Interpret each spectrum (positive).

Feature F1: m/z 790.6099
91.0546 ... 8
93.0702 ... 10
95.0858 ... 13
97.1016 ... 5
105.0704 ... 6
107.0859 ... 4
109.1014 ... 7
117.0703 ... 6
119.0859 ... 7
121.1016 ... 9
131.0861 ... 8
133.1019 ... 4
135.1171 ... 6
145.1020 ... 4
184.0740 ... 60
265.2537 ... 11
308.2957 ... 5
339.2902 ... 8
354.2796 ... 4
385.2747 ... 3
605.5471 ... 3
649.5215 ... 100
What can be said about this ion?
Fragments with one fitting formula: 135.1171 C10H15+, 131.0861 C10H11+, 121.1016 C9H13+, 119.0859 C9H11+, 117.0703 C9H9+, 109.1014 C8H13+, 105.0704 C8H9+, 97.1016 C7H13+, 95.0858 C7H11+, 93.0702 C7H9+, 91.0546 C7H7+. Retention time: 18.9 min.

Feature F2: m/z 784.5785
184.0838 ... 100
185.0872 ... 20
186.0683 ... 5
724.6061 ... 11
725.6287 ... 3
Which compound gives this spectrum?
Ion formula probably C44H81NO8P+. What was isolated is the M+2 isotope of that ion. Retention time: 18.9 min.

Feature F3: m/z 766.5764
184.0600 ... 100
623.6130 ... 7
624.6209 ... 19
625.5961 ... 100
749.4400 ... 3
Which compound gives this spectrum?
Ion formula probably C44H81NO7P+. This scan alone may not settle the call. Retention time: 18.9 min.

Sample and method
Species: Homo sapiens
Acquired on: LTQ Orbitrap Velos
Sample: treatment: viral protein N plasmid; material: cells; strain: HEK293T; time: 48 h
Study: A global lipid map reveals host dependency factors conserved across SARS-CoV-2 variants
